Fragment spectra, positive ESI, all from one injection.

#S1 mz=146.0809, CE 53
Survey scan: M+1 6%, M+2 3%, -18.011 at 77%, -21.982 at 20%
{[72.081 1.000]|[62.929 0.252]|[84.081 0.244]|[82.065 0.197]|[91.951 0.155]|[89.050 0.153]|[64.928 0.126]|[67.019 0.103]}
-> Likely formula C6H11NO3 ([M+H]+, ion C6H12NO3+). Elutes at 894 s.
Peak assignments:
  m/z 84.081 C5H10N+ (loss of CH2O3)
  m/z 82.065 C5H8N+ (loss of CH2O2 + H2O)
  m/z 72.081 C4H10N+ (loss of C2H2O3)
  m/z 67.019 C4H3O+ (loss of C2H9NO2)

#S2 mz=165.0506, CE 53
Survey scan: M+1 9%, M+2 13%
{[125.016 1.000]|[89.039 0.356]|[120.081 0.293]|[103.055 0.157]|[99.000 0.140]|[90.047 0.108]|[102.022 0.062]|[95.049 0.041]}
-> Likely magnesium adduct ion: MgC6H9N2O2+. A better scan would help confirm this. Elutes at 894 s.

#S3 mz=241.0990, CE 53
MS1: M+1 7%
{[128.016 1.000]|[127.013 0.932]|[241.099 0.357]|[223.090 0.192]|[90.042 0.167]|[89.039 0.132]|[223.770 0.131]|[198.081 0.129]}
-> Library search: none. No confident formula. Neutral losses: H2O to 223.090. Elutes at 900 s.

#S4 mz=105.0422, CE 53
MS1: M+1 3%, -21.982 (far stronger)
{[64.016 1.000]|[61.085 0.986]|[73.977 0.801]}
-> Ion formula probably C4H6N2Na+. Elutes at 893 s.

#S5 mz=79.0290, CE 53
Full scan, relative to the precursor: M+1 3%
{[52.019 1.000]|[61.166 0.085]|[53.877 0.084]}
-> Likely formula C4H2N2 ([M+H]+, ion C4H3N2+). A better scan would help confirm this. Elutes at 897 s.
Peak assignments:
  m/z 52.019 C3H2N+ (loss of HCN)

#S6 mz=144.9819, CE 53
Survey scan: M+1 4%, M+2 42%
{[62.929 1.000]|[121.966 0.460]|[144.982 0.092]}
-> Likely inorganic or metal-containing ion. A better scan would help confirm this. Elutes at 903 s.

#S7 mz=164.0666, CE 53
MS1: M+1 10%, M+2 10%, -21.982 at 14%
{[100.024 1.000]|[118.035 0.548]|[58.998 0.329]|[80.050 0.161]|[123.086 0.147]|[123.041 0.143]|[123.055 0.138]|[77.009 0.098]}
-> Likely magnesium adduct ion: MgC6H10N3O+. Elutes at 894 s.

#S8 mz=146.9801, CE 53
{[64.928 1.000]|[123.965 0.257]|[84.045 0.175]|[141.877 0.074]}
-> Likely inorganic or metal-containing ion. Elutes at 897 s.

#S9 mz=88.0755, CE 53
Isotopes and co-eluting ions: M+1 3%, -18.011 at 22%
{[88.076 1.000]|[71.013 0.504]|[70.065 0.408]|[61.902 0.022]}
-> Likely formula C4H9NO ([M+H]+, ion C4H10NO+). Elutes at 903 s.

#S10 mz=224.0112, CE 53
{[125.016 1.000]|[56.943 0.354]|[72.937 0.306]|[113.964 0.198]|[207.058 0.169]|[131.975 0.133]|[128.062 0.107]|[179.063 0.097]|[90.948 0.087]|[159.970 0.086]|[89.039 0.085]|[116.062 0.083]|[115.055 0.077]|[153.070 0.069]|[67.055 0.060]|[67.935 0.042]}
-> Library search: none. No confident formula. The spectrum may be mixed. Elutes at 904 s.

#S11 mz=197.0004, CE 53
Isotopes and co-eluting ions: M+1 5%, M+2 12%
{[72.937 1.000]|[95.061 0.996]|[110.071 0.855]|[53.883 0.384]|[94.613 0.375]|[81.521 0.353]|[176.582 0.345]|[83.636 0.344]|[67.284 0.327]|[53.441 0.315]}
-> Likely inorganic or metal-containing ion. A better scan would help confirm this. Elutes at 900 s.

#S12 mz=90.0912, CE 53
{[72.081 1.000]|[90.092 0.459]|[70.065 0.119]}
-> [M+H]+ of C4H11NO; best candidate, uncertain: Dimethylethanolamine, CN(C)CCO. The spectrum may be mixed. Elutes at 903 s.
Peak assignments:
  m/z 90.092 precursor
  m/z 72.081 C4H10N+ (loss of H2O)
Possible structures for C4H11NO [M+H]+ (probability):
  Dimethylethanolamine, CN(C)CCO, p=0.58
  not listed, p=0.42

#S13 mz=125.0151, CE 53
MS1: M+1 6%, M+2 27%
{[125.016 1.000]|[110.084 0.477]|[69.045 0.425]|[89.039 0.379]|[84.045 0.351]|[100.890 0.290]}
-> Ion formula probably C7H6Cl+. A better scan would help confirm this. Elutes at 897 s.

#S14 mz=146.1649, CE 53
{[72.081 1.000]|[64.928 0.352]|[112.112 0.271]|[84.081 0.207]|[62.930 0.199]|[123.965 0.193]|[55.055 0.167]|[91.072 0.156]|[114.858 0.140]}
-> Ion formula C7H20N3+; adduct and structure open. A better scan would help confirm this. Much of the strong signal is not assigned to this ion. The spectrum may be mixed. Elutes at 907 s.

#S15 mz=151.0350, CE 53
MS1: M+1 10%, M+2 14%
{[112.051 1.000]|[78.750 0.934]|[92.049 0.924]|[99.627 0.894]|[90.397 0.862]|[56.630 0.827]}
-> Likely magnesium adduct ion: MgC5H7N2O2+. A better scan would help confirm this. Elutes at 894 s.

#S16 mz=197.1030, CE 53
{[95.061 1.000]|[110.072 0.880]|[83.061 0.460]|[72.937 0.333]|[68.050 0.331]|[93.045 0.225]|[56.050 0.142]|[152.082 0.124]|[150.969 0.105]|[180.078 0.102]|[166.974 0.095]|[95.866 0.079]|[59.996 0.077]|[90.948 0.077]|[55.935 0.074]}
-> Likely formula C8H12N4O2 ([M+H]+, ion C8H13N4O2+). Likely class: Carboxylic acids and derivatives. The spectrum may be mixed. Elutes at 904 s.
Peak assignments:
  m/z 180.078 C8H10N3O2+ (loss of NH3)
  m/z 152.082 C7H10N3O+ (loss of CH3NO)
  m/z 110.072 C5H8N3+ (loss of C3H5NO2)
  m/z 95.061 C5H7N2+ (loss of C3H6N2O2)
  m/z 93.045 C5H5N2+ (loss of C3H8N2O2)
  m/z 83.061 C4H7N2+ (loss of C4H6N2O2)
  m/z 68.050 C4H6N+ (loss of C4H7N3O2)
  m/z 56.050 C3H6N+ (loss of C5H7N3O2)
Possible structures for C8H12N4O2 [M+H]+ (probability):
  2-acetamido-3-(1H-imidazol-5-yl)propanamide, CC(=O)NC(Cc1cnc[nH]1)C(N)=O, p=0.43
  N-acetyl-2-amino-3-(1H-imidazol-5-yl)propanamide, CC(=O)NC(=O)C(N)Cc1cnc[nH]1, p=0.32
  not listed, p=0.25

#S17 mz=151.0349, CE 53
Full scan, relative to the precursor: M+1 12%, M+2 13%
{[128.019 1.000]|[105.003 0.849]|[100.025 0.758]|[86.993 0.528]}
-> Likely magnesium adduct ion: MgC5H7N2O2+. A better scan would help confirm this. Elutes at 903 s.

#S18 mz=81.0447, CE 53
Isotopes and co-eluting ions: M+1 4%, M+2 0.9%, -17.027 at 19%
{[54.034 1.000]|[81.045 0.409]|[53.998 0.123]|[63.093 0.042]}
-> Likely formula C4H4N2 ([M+H]+, ion C4H5N2+). Elutes at 900 s.
Peak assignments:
  m/z 81.045 precursor
  m/z 54.034 C3H4N+ (loss of HCN)
Possible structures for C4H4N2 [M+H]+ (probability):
  Pyrimidine, c1cncnc1, p=0.29
  Pyridazine, c1ccnnc1, p=0.07
  Pyrazine, c1cnccn1, p=0.07
  not listed, p=0.57

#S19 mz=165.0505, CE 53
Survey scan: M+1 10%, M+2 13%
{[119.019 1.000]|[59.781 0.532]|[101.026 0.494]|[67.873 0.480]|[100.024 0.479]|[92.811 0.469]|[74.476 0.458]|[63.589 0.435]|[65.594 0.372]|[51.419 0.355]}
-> Likely magnesium adduct ion: MgC6H9N2O2+. A better scan would help confirm this. Elutes at 900 s.

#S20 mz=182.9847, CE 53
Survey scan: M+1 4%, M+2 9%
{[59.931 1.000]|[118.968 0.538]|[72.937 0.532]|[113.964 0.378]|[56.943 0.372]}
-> Likely inorganic or metal-containing ion. Elutes at 900 s.

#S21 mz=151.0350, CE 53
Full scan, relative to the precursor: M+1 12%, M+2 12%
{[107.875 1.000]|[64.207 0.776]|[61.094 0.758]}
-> Likely magnesium adduct ion: MgC5H7N2O2+. A better scan would help confirm this. Elutes at 897 s.

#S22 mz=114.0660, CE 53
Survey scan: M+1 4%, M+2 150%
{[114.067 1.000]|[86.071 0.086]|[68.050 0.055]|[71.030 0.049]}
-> Likely formula C4H7N3O ([M+H]+, ion C4H8N3O+). Elutes at 893 s.

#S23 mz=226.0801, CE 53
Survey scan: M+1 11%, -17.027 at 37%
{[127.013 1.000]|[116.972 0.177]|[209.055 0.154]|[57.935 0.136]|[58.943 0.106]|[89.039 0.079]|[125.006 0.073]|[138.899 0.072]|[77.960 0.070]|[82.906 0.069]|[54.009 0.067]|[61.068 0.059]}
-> Ion formula C12H15ClNO+; adduct and structure open. What was isolated is the M+2 isotope of that ion. Elutes at 901 s.

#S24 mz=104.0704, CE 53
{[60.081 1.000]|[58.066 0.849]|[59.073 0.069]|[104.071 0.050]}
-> Likely formula C4H9NO2 ([M+H]+, ion C4H10NO2+). The spectrum may be mixed. Elutes at 900 s.
Peak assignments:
  m/z 104.071 precursor
  m/z 60.081 C3H10N+ (loss of CO2)
  m/z 58.066 C3H8N+ (loss of CH2O2)

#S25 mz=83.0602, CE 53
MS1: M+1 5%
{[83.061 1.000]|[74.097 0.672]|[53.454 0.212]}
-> Ion formula C4H7N2+; adduct and structure open. A better scan would help confirm this. Elutes at 896 s.

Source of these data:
Organism: Rattus norvegicus
Acquired on: Thermo Q Exactive Orbitrap
Preparation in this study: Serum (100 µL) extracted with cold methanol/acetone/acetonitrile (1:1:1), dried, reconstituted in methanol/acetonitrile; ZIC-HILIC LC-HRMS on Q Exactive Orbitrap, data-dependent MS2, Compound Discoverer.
Time: 3 weeks treatment
Treatment: vehicle (saline)
Health: control (group housed)
Material: serum
Run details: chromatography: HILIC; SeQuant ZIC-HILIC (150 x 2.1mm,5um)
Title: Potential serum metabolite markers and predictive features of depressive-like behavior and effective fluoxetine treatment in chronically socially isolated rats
